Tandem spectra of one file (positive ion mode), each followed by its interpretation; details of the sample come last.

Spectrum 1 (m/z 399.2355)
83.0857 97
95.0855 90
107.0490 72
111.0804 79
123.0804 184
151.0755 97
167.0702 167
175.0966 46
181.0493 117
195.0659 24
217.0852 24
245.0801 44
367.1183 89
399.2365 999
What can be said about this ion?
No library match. Formula: undetermined. Low-mass fragments fit 151.0755 C9H11O2+, 123.0804 C8H11O+, 111.0804 C7H11O+, 107.0490 C7H7O+, 95.0855 C7H11+, 83.0857 C6H11+. Observed at 4.2 min.

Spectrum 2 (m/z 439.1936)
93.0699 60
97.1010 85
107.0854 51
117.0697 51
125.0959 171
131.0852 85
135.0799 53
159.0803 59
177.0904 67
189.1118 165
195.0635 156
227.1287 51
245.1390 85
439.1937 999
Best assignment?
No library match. Formula: undetermined. Low-mass fragments fit 131.0852 C10H11+, 125.0959 C8H13O+, 117.0697 C9H9+, 107.0854 C8H11+, 97.1010 C7H13+, 93.0699 C7H9+. Observed at 4.1 min.

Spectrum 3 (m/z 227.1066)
91.0542 267 C7H7+
103.0542 70 C8H7+
117.0698 458 C9H9+
121.0647 240 C8H9O+
123.0440 77 C7H7O2+
129.0698 86 C10H9+ (C5H6O2 lost)
131.0855 65 C10H11+ (C5H4O2 lost)
135.0440 79 C8H7O2+ (C7H8 lost)
143.0855 106 C11H11+ (C4H4O2 lost)
149.0597 353 C9H9O2+ (C6H6 lost)
167.0854 133 C13H11+ (C2H4O2 lost)
195.0804 74 C14H11O+ (CH4O lost)
212.0831 83 C14H12O2+•
227.1068 999 precursor
Which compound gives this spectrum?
Tentatively Pinosylvin methyl ether, COc1cc(O)cc(C=Cc2ccccc2)c1 (C15H14O2, [M+H]+). Likely class: Stilbenes. (p = 0.65). Observed at 4.1 min.
Ranked candidates for C15H14O2 [M+H]+: Pinosylvin methyl ether, COc1cc(O)cc(C=Cc2ccccc2)c1 65%; C=C1C(OC)=CC(=O)C1C=Cc1ccccc1 4%; 5-methoxy-2-[(E)-2-phenylethenyl]phenol, COc1ccc(C=Cc2ccccc2)c(O)c1 3%; something else 28%

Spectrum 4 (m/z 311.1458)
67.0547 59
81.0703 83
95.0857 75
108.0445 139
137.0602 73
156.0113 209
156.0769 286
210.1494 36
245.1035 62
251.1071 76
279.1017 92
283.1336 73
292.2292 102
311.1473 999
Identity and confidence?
Tentative composition C14H24NaO6+. Another ion of the same compound would help confirm this. Observed at 3.8 min.

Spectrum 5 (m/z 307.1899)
67.0546 184 C5H7+
81.0702 225 C6H9+
93.0699 220 C7H9+
95.0855 215 C7H11+
105.0698 184 C8H9+
107.0491 191 C7H7O+
121.0649 196 C8H9O+
123.0805 218 C8H11O+
163.1117 177 C11H15O+
177.1274 197 C12H17O+
271.1691 211 C18H23O2+ (2 H2O lost)
289.1790 590 C18H25O3+ (H2O lost)
290.2110 819
307.1895 999 precursor
What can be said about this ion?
Ion formula C18H27O4+; adduct and structure open. (p = 0.99). Observed at 3.9 min.

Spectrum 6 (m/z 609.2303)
159.0417 193 C8H8NaO2+
205.0477 31 C9H10NaO4+
363.1191 30 C20H20NaO5+
367.1154 29 C19H20NaO6+
379.1143 38 C20H20NaO6+
382.1388 81 C20H23NaO6+•
383.1464 36 C20H24NaO6+
394.1391 106 C21H23NaO6+•
395.1452 21
397.1261 129 C20H22NaO7+
411.1397 30
412.1493 558 C21H25NaO7+•
413.1532 104
609.2304 999 precursor
Identity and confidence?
Tentatively COc1cc(C(O)C(CO)Oc2c(OC)cc(C3Oc4c(OC)cc(CCCO)cc4C3CO)cc2OC)ccc1O (C31H38O11, [M+Na]+). Likely class: 2-arylbenzofuran flavonoids. (p = 0.57). Observed at 3.8 min.
Ranked candidates for C31H38O11 [M+Na]+: COc1cc(C(O)C(CO)Oc2c(OC)cc(C3Oc4c(OC)cc(CCCO)cc4C3CO)cc2OC)ccc1O 57%; COc1cc(CC2COC(c3cc(OC)c(OC(CO)C(O)c4ccc(O)c(OC)c4)c(OC)c3)C2CO)ccc1O 9%; COc1ccc(C(O)C(CO)Oc2c(OC)cc(C3Oc4c(OC)cc(CCCO)cc4C3CO)cc2OC)cc1O 6%; COc1cc(C(O)C(CO)Oc2c(OC)cc(C3OC(CO)c4cc(CCCO)cc(OC)c43)cc2OC)ccc1O 5%; something else 23%

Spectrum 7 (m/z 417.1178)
132.0575 190 C9H8O+•
161.0595 480 C10H9O2+
167.0702 548 C9H11O3+
177.0544 170 C10H9O3+
179.0706 199 C10H11O3+
180.0782 311 C10H12O3+•
181.0496 191 C9H9O4+
192.0775 239 C11H12O3+•
207.0290 515 C10H7O5+
221.0441 403 C11H9O5+
263.0550 309 C13H11O6+
371.1370 170
375.2140 405
417.1162 999 precursor
Which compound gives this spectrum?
[M+H]+ of C21H20O9; a weak lead is Clemiscosin D, COc1cc(C2Oc3c(c(OC)cc4ccc(=O)oc34)OC2CO)cc(OC)c1O or something close to it. (p = 0.52). Observed at 3.8 min.
Ranked candidates for C21H20O9 [M+H]+: Cleomiscosin C, COc1cc(C2Oc3c(OC)cc4ccc(=O)oc4c3OC2CO)cc(OC)c1O 14%; Clemiscosin D, COc1cc(C2Oc3c(c(OC)cc4ccc(=O)oc34)OC2CO)cc(OC)c1O 7%; Aleuritin, COc1cc(C2Oc3c(OC)cc4oc(=O)ccc4c3OC2CO)cc(OC)c1O 4%; something else 75%

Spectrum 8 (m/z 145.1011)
84.9597 31
91.0542 75 C7H7+ (C4H6 lost)
97.0076 46
103.0543 23 C8H7+ (C3H6 lost)
105.0699 158 C8H9+ (C3H4 lost)
115.0541 33 C9H7+ (C2H6 lost)
116.0622 22
117.0698 400 C9H9+ (C2H4 lost)
121.9662 75
122.0192 527
129.0700 21
130.0777 116 C10H10+•
143.0854 47
145.1012 999 precursor
Best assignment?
Ion formula C11H13+; adduct and structure open. (p = 1.00). Observed at 3.9 min.
Ranked candidates for C11H14O [M+H-H2O]+: 4-methyl-1,2,3,4-tetrahydronaphthalen-1-ol, CC1CCC(O)c2ccccc21 7%; 1-methyl-3,4-dihydro-2H-naphthalen-1-ol, CC1(O)CCCc2ccccc21 7%; 2,2-dimethyl-1,3-dihydroinden-1-ol, CC1(C)Cc2ccccc2C1O 3%; something else 83%

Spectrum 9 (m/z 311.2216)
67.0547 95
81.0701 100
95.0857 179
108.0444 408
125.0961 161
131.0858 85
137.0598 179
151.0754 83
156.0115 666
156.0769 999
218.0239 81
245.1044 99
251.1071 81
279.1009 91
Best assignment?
Tentative composition C18H31O4+. Observed at 3.8 min.

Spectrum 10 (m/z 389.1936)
55.0184 59 C3H3O+
102.0545 18
137.0600 72 C8H9O2+
167.0706 51 C9H11O3+
175.0756 54 C11H11O2+
177.0549 88 C10H9O3+
181.0497 216 C9H9O4+
207.0665 45
209.0817 67 C11H13O4+
219.1026 29
311.1634 72 C20H23O3+ (H7NaO3 lost)
327.1917 21
371.1838 134 C20H28NaO5+ (H2O lost)
389.1955 999 precursor
Identity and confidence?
Tentative composition C20H30NaO6+. (p = 0.83). Observed at 3.9 min.

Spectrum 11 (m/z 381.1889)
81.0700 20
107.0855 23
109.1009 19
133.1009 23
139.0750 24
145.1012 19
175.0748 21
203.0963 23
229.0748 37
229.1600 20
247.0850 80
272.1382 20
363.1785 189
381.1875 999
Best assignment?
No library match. Formula candidates: C19H26N4NaO3+, score 0.10. Precursor loses H2O to 363.1785. Low-mass fragments fit 145.1012 C11H13+, 133.1009 C10H13+, 109.1009 C8H13+, 107.0855 C8H11+, 81.0700 C6H9+. Observed at 3.9 min.

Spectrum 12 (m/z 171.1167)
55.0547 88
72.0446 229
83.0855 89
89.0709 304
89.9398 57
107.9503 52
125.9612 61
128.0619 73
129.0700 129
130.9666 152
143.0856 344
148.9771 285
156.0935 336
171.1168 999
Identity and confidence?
Tentative composition C13H15+. Possibly formed in the source. Observed at 4.1 min.

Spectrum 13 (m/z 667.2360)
176.0442 79
177.0516 25
189.0516 32
203.0679 120 C10H12NaO3+
205.0481 134 C9H10NaO4+
219.0611 25
231.0630 20
249.0735 45 C11H14NaO5+
329.6646 22
373.1246 21
425.1202 143 C21H22NaO8+
440.1440 999 C22H25NaO8+•
441.1477 106
667.2356 939 precursor
What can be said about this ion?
[M+Na]+ of C33H40O13; a weak lead is COc1cc(C(O)C(CO)Oc2c(OC)cc(C3OCC4C(c5cc(OC)c(O)c(OC)c5)OCC34)cc2OC)cc(OC)c1O or something close to it. Likely class: Furanoid lignans. (p = 0.52). Observed at 4.0 min.
Ranked candidates for C33H40O13 [M+Na]+: COc1cc(C(O)C(CO)Oc2c(OC)cc(C3OCC4C(c5cc(OC)c(O)c(OC)c5)OCC34)cc2OC)cc(OC)c1O 23%; COc1cc(C2OCC3C(c4cc(OC)c(OC(CO)C(O)c5ccc(OC)c(O)c5OC)c(OC)c4)OCC23)cc(OC)c1O 13%; something else 64%

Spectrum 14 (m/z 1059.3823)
79.0193 52
79.8983 51
175.0363 549 C8H8NaO3+
205.0471 999 C9H10NaO4+
218.0558 104 C10H11NaO4+•
232.0708 71
415.1382 268 C22H23O8+
429.1513 105 C21H26NaO8+
Best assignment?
Tentative composition C53H64NaO21+. (p = 0.58). Observed at 4.2 min.

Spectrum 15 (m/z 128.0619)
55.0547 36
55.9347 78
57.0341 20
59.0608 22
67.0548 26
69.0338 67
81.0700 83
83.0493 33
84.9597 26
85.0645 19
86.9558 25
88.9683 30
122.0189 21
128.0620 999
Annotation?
Reads as inorganic or metal-containing ion. This scan alone may not settle the call. (p = 0.78). Observed at 4.1 min.

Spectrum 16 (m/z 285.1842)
105.0699 65 C8H9+
109.1012 107 C8H13+
161.0594 143 C10H9O2+
171.1171 101 C13H15+
183.1165 141 C14H15+
197.1327 197 C15H17+ (C4H8O2 lost)
199.1112 64 C14H15O+ (C5H10O lost)
225.0910 133
225.1276 125 C16H17O+ (C3H8O lost)
239.1425 116 C17H19O+ (C2H6O lost)
239.1790 232 C18H23+ (CH2O2 lost)
253.0859 295
267.1735 171 C19H23O+ (H2O lost)
285.1842 999 precursor
What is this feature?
Ion formula C19H25O2+; adduct and structure open. (p = 1.00). Observed at 3.8 min.

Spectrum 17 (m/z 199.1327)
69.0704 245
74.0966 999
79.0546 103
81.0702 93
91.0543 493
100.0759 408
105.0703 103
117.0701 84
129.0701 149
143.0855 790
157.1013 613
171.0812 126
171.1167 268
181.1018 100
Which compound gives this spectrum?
Ion formula C11H19O3+; adduct and structure open. Another ion of the same compound would help confirm this. Observed at 4.2 min.

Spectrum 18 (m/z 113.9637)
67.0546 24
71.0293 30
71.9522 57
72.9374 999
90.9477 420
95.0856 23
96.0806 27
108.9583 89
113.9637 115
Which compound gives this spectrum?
Probably not a sample metabolite as such: iron adduct ion, FeC2H4NO+. (p = 0.97). Observed at 3.8 min.

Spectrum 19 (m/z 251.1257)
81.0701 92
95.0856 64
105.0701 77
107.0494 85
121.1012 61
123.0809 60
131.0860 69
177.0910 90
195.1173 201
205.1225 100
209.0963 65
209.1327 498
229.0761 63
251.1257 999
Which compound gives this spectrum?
Ion formula C12H20NaO4+; adduct and structure open. This scan alone may not settle the call. Observed at 4.1 min.

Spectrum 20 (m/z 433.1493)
107.0493 79 C7H7O+
123.0442 37
137.0595 32
155.0701 32
161.0598 96 C10H9O2+
167.0703 206 C9H11O3+
181.0495 999 C9H9O4+
182.0529 48
193.0860 117 C11H13O3+
221.0809 344 C12H13O4+
233.0809 49 C13H13O4+
249.0754 114 C13H13O5+
403.1391 271 C21H23O8+ (CH2O lost)
404.1429 50
What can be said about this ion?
C22H25O9+; most likely C22H24O9 as [M+H]+. No structure assigned. (p = 0.86). Observed at 3.8 min.
Ranked candidates for C22H24O9 [M+H]+: C=C(C(=O)c1cc(OC)c(O)c(OC)c1)C(CO)C(=O)c1cc(OC)c(O)c(OC)c1 18%; COc1cc(C2OC(=O)C3C(c4cc(OC)c(O)c(OC)c4)OCC23)cc(OC)c1O (in silico) 9%; something else 73%

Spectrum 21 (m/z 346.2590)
60.0449 999 C2H6NO+
71.0858 24
99.0804 46 C6H11O+
109.1012 30
139.1118 40
142.1226 79 C8H16NO+
155.1066 38
160.1333 103 C8H18NO2+
173.1172 105 C9H17O3+
196.1332 70
211.1328 86
214.1436 40
232.1545 49 C11H22NO4+
346.2589 137 precursor
Annotation?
Tentative composition C18H36NO5+. This scan alone may not settle the call. (p = 0.69). Observed at 3.8 min.

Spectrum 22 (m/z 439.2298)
96.0296 10
229.0106 162
233.0787 106 C11H14NaO4+
239.9337 10
293.1361 10 C14H22NaO5+
339.1431 11
387.7616 9
439.2314 999 precursor
Best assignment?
Tentative composition C21H36NaO8+. (p = 0.74). Observed at 3.9 min.

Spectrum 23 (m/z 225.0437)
57.0704 534 C4H9+
80.9465 48 HOS2+
87.0264 102 C4H7S+
89.0421 152 C4H9S+
91.0542 57 C7H7+
105.0369 61 C4H9OS+
106.9984 58 C3H7S2+
112.9185 64
115.0544 125
137.0090 876 C4H9OS2+ (C4H8S lost)
147.0440 125
168.9810 999 C4H9OS3+ (C4H8 lost)
197.0959 96
225.0439 94 precursor
Identity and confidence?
Tentative composition C8H17OS3+. (p = 0.68). Observed at 4.0 min.
Ranked candidates for C8H16OS3 [M+H]+: CC1(C)CS(=O)CC(C)(C)SS1 (in silico) 8%; Foetisulfide A, CCC(C)SSCC=C[S+](C)[O-] 5%; CC1(C)CS(=O)C(C)(C)CSS1 (in silico) 4%; CC1(C)CSSCC(C)(C)S1=O (in silico) 3%; something else 80%

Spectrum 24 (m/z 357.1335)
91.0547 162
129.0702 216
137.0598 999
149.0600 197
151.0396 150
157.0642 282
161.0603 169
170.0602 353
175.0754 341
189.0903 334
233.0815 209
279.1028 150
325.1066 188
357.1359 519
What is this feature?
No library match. Formula candidates: C18H23ClN2NaO2+, score 0.11. Precursor loses CH4O to 325.1066. Low-mass fragments fit 137.0598 C8H9O2+, 129.0702 C10H9+, 91.0547 C7H7+. Observed at 3.7 min.

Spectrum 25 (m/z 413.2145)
55.0547 14 C4H7+
79.0546 13 C6H7+
83.0856 15 C6H11+
97.1012 45 C7H13+
107.0855 15 C8H11+
125.0959 42 C8H13O+
197.0785 159 C8H14NaO4+
211.0938 48 C9H16NaO4+
217.1435 59 C11H21O4+
225.1094 13 C10H18NaO4+
239.1258 50 C11H20NaO4+
253.1045 40 C11H18NaO5+
267.1199 30 C12H20NaO5+
413.2145 999 precursor
What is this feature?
C19H34NaO8+; most likely C19H34O8 as [M+Na]+. No structure assigned. (p = 0.78). Observed at 4.1 min.

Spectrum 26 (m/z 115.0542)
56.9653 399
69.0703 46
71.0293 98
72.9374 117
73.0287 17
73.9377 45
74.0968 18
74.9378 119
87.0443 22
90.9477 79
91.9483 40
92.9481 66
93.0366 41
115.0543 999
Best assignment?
Ion formula C9H7+; adduct and structure open. Possibly formed in the source. Observed at 3.9 min.

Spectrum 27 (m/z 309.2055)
67.0545 350 C5H7+
81.0701 396 C6H9+
93.0700 380 C7H9+
95.0855 315 C7H11+
119.0852 330 C9H11+
125.0959 349 C8H13O+
139.0757 318 C8H11O2+
151.0755 282 C9H11O2+
249.0908 272
273.1833 380
277.0844 494
290.2109 999
291.1896 734
309.2052 446 precursor
Identity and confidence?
C18H29O4+; most likely C18H28O4 as [M+H]+. No structure assigned. (p = 0.72). Observed at 3.9 min.

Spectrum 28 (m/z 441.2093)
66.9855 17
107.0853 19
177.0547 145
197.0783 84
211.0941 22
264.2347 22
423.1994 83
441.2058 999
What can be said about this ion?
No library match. Formula candidates: C20H34NaO9+, score 0.89. Top candidate: [M+Na]+ of C20H34O9. Assuming C20H34NaO9+: main product ions: 423.1994 C20H32NaO8+, 211.0941 C9H16NaO4+, 197.0783 C8H14NaO4+, 177.0547 C10H9O3+, 107.0853 C8H11+. Precursor loses H2O to 423.1994. Observed at 3.8 min.

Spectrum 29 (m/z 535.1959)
137.0597 999 C8H9O2+
161.0599 157 C10H9O2+
167.0699 90 C9H11O3+
175.0753 168 C11H11O2+
203.0704 196 C12H11O3+
265.0858 152 C17H13O3+
285.1119 125 C17H17O4+
297.1113 177 C18H17O4+
315.1222 122 C18H19O5+
319.0963 135 C20H15O4+
333.1123 117 C21H17O4+
337.1069 287 C20H17O5+
351.1225 134 C21H19O5+
363.1265 155
What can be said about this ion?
C30H31O9+; most likely C30H30O9 as [M+H]+. No structure assigned. (p = 0.82). Observed at 3.9 min.
Ranked candidates for C30H30O9 [M+H]+: COc1cc(C2Oc3c(OC)cc(C4Oc5c(OC)cc(C=CC=O)cc5C4CO)cc3C2CO)ccc1O 43%; something else 57%

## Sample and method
Source given for the study: C57BL/6N
Instrument: Q Exactive
Study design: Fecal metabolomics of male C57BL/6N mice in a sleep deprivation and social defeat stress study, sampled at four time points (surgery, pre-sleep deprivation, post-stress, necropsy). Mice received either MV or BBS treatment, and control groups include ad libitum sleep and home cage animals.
Extract: methanol-water (1:1)
Time: surgery
Method: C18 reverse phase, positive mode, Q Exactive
Latitude and longitude as deposited: 42.06 N, 87.67 W
Material: rodent bedding
Dataset: ONR Primary - Stool
Repository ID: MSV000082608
